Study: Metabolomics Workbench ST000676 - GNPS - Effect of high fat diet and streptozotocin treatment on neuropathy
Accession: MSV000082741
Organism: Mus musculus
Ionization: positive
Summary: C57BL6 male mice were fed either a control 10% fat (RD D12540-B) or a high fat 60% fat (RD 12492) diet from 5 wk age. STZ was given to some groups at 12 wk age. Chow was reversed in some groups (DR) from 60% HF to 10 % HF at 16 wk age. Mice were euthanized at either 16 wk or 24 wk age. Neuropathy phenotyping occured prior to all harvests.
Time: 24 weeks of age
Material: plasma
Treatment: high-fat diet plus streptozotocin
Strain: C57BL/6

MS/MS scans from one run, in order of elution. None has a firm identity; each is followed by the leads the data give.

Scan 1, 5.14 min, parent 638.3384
335.178 (4), 453.125 (5, C21H27O7P2+), 509.189 (21, C25H35O7P2+), 565.247 (19, C29H43O7P2+), 621.313 (100, C33H51O7P2+), 638.339 (24, C33H54NO7P2+ precursor)
Annotation: Best ion formula, uncertain: C33H54NO7P2+. Confidence 0.59.
Structure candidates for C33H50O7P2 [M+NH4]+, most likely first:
- CC(C)(C)c1ccc(OP2OCC3(CO2)COP(=O)(Oc2ccc(C(C)(C)C)cc2C(C)(C)C)OC3)c(C(C)(C)C)c1 0.39
- something else 0.61

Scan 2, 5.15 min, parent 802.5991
184.073 (33, C5H15NO4P+), 784.586 (100, C44H83NO8P+)
Annotation: A weak lead: PC 36:2;O, C44H84NO9P, [M+H]+. Confidence 0.76.

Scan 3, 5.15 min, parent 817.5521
163.110 (4), 219.174 (8, C15H23O+), 470.227 (4, C25H32N3O6+), 576.274 (14, C32H38N3O7+), 632.329 (24, C36H46N3O7+), 688.399 (59, C40H54N3O7+), 744.460 (16, C44H62N3O7+), 800.523 (6, C48H70N3O7+), 817.551 (100, C48H73N4O7+ precursor)
Annotation: Best ion formula, uncertain: C48H73N4O7+. A better scan would help confirm this. Confidence 0.65.

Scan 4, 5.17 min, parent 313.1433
91.055 (71, C7H7+), 149.023 (100, C8H5O3+), 205.084 (35), 269.033 (4), 296.202 (7), 313.145 (44, C19H21O4+ precursor)
Annotation: [M+H]+ of C19H20O4; probably Benzyl butyl phthalate, CCCCOC(=O)c1ccccc1C(=O)OCc1ccccc1 or a near isomer. A better scan would help confirm this. Confidence 0.82.
Structure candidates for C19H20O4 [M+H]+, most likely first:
- Benzyl butyl phthalate, CCCCOC(=O)c1ccccc1C(=O)OCc1ccccc1 0.82
- something else 0.18

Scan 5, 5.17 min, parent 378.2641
83.084 (8), 100.111 (100, C6H14N+), 149.022 (8), 162.944 (5), 195.099 (5), 218.061 (4), 343.238 (16), 348.750 (13), 357.241 (7), 357.259 (6), 357.741 (23), 357.768 (23), 357.792 (6), 361.280 (8), 378.264 (90, C22H36NO4+ precursor)
Annotation: Ion C22H36NO4+, likely [M+H]+ of C22H35NO4; structure open. Likely class: Benzene and substituted derivatives. A better scan would help confirm this. Confidence 0.84.
Structure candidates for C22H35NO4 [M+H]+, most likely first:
- CCCCCCCCOC(=O)c1ccccc1C(=O)OCCN(CC)CC 0.14
- something else 0.86

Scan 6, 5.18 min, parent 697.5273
514.460 (14), 638.162 (1), 638.453 (28, C34H66NNaO6P+), 697.528 (100, C37H75N2NaO6P+ precursor)
Annotation: Likely the lipid SM 32:1;O2 (C37H75N2O6P, [M+Na]+). Confidence 0.87.

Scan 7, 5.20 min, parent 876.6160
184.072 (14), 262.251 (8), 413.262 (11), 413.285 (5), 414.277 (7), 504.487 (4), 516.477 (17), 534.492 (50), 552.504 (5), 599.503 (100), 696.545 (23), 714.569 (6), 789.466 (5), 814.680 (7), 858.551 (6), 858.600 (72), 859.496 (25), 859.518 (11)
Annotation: Best ion formula, uncertain: C46H86NO14+.

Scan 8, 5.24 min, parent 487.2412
97.076 (8), 147.021 (6, C5H8O3P+), 165.031 (5), 165.090 (5, C10H13O2+), 229.000 (4), 361.099 (11), 417.161 (100, C19H31O6P2+), 427.360 (10), 445.370 (29), 487.239 (62, C24H41O6P2+ precursor)
Annotation: Ion C24H41O6P2+, likely [M+H]+ of C24H40O6P2; structure open. A better scan would help confirm this. Confidence 0.71.
Structure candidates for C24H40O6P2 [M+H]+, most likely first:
- CC(C)(C)COP1OCC2(CO1)COP(Oc1ccc(C(C)(C)C)cc1C(C)(C)C)OC2 (in silico) 0.15
- something else 0.85

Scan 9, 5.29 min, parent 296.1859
149.023 (100, C8H5O3+), 205.086 (16), 279.160 (17, C16H23O4+)
Annotation: [M+NH4]+ of C16H22O4; probably Dibutyl phthalate, CCCCOC(=O)c1ccccc1C(=O)OCCCC or a near isomer. Likely class: Benzene and substituted derivatives. Confidence 0.90.
Structure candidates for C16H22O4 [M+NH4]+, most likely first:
- Dibutyl phthalate, CCCCOC(=O)c1ccccc1C(=O)OCCCC 0.45
- Diisobutyl phthalate, CC(C)COC(=O)c1ccccc1C(=O)OCC(C)C 0.03
- something else 0.52

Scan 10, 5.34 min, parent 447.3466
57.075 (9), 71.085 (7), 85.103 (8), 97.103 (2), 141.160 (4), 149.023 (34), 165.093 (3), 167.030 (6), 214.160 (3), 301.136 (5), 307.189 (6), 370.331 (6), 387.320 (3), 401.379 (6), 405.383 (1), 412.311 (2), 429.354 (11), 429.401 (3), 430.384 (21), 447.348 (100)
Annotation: Ion C28H47O4+, likely [M+H]+ of C28H46O4; structure open.

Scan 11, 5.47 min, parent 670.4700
119.086 (23, C9H11+), 385.294 (4, C22H41O5+), 519.369 (6, C31H51O6+), 533.363 (6), 653.444 (100, C40H61O7+), 670.471 (47, C40H64NO7+ precursor)
Annotation: Ion C40H64NO7+, likely [M+NH4]+ of C40H60O7; structure open. Confidence 0.79.
Structure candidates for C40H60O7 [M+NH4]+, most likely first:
- CCCCCCCCCCCCCCCCCC(=O)OCC(O)C1OC(c2ccc(C)cc2)OC2COC(c3ccc(C)cc3)OC21 0.30
- CCCCCCCCCCCCCCCCCC(=O)OCC(O)C1OC(c2ccc(C)c(C)c2)OC2COC(c3ccccc3)OC21 (in silico) 0.03
- CCCCCCCCCCCCCCCC(=O)OCC(O)C1OC(c2ccc(CC)cc2)OC2COC(c3ccc(CC)cc3)OC21 (in silico) 0.03
- something else 0.64

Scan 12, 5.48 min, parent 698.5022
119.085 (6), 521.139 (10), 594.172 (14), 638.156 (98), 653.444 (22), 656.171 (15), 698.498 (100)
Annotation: Mass differences fit C2H7N to 653.444. Low-mass fragments fit 119.085 C9H11+. No confident formula. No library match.

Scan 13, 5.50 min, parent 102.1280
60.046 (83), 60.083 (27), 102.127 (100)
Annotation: Best ion formula, uncertain: C6H16N+.

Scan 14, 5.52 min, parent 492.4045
102.128 (94), 149.021 (8), 391.283 (12, C24H39O4+), 429.372 (31, C29H49O2+), 492.407 (100, C30H54NO4+ precursor)
Annotation: Best ion formula, uncertain: C30H54NO4+. A better scan would help confirm this. Confidence 0.73.

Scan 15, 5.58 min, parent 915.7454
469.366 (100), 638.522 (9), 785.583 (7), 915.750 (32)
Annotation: Best ion formula, uncertain: C58H100NaO6+. Confidence 0.88.

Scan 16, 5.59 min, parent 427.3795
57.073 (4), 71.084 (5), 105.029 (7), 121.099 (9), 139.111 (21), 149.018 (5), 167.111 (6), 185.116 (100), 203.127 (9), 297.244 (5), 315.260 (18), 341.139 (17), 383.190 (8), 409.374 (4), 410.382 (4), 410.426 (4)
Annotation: Formula candidates: C26H51O4+ (score 0.53, explains 40%). The first would be C26H50O4 as [M+H]+. Assuming C26H51O4+: fragment formulas: 297.244 C18H33O3+, 203.127 C10H19O4+, 185.116 C10H17O3+, 139.111 C9H15O+, 71.084 C5H11+. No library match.

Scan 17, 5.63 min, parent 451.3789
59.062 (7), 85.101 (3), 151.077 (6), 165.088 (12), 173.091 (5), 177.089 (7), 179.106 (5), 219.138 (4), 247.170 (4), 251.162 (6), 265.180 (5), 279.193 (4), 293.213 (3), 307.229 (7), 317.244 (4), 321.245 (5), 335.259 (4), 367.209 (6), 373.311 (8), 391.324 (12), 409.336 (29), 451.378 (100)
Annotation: Low-mass fragments fit 85.101 C6H13+, 59.062 C2H7N2+. No confident formula. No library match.

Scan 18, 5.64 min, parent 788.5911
184.073 (13, C5H15NO4P+), 730.542 (100, C40H77NO8P+), 788.590 (39, C42H83N3O8P+ precursor)
Annotation: Best ion formula, uncertain: C42H83N3O8P+. Confidence 0.58.
Structure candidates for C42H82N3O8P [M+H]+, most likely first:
- CCCCCCCCCCCCCCCC(=O)OCC(COP(=O)([O-])OCC[N+](C)(C)C)OC(=O)CCCCCCCCCCCCC1(CCCC)N=N1 0.14
- CCCCCCCCCCCCCCCCCC(=O)OCC(COP(=O)([O-])OCC[N+](C)(C)C)OC(=O)CCCCCCCCCCC1(CCCC)N=N1 0.05
- CCCCCCCCCCCCCCCCCC(=O)OCC(COP(=O)([O-])OCC[N+](C)(C)C)OC(=O)CCCCC1(CCCCCCCCCC)N=N1 0.03
- something else 0.78

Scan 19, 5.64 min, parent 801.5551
203.143 (4, C14H19O+), 219.174 (100, C15H23O+), 728.470 (9), 784.531 (45, C48H70N3O6+), 801.557 (85, C48H73N4O6+ precursor)
Annotation: Tentatively Irganox 3114, CC(C)(C)c1cc(Cn2c(=O)n(Cc3cc(C(C)(C)C)c(O)c(C(C)(C)C)c3)c(=O)n(Cc3cc(C(C)(C)C)c(O)c(C(C)(C)C)c3)c2=O)cc(C(C)(C)C)c1O (C48H69N3O6, [M+NH4]+). Likely class: Benzene and substituted derivatives. Confidence 0.66.
Structure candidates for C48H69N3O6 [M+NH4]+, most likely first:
- Irganox 3114, CC(C)(C)c1cc(Cn2c(=O)n(Cc3cc(C(C)(C)C)c(O)c(C(C)(C)C)c3)c(=O)n(Cc3cc(C(C)(C)C)c(O)c(C(C)(C)C)c3)c2=O)cc(C(C)(C)C)c1O 0.66
- something else 0.34

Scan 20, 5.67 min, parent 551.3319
327.078 (15, C18H16O4P+), 383.139 (26, C22H24O4P+), 439.203 (71, C26H32O4P+), 495.264 (56, C30H40O4P+), 551.328 (100, C34H48O4P+ precursor)
Annotation: Ion C34H48O4P+, likely [M+H]+ of C34H47O4P; structure open. Likely class: Organic phosphoric acids and derivatives. Confidence 0.90.
Structure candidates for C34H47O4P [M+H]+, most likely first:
- bis(2,4-ditert-butylphenyl) phenyl phosphate, CC(C)(C)c1ccc(OP(=O)(Oc2ccccc2)Oc2ccc(C(C)(C)C)cc2C(C)(C)C)c(C(C)(C)C)c1 0.54
- something else 0.46

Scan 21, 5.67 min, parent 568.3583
327.079 (6, C18H16O4P+), 383.141 (14, C22H24O4P+), 439.204 (43, C26H32O4P+), 495.266 (38, C30H40O4P+), 551.330 (100, C34H48O4P+), 568.354 (18, C34H51NO4P+ precursor)
Annotation: Ion C34H51NO4P+, likely [M+NH4]+ of C34H47O4P; structure open. Confidence 0.90.
Structure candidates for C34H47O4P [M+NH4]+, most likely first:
- bis(2,4-ditert-butylphenyl) phenyl phosphate, CC(C)(C)c1ccc(OP(=O)(Oc2ccccc2)Oc2ccc(C(C)(C)C)cc2C(C)(C)C)c(C(C)(C)C)c1 0.22
- CC(C)(C)c1ccc(OP(=O)(Oc2ccc(C(C)(C)C)cc2)Oc2ccc(C(C)(C)C)cc2C(C)(C)C)cc1 (in silico) 0.12
- something else 0.66

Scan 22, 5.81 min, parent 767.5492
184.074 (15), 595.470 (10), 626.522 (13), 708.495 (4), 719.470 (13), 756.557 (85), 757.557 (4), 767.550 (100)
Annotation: Best ion formula, uncertain: C43H77NO8P+. The selected precursor is its M+1 isotope peak.
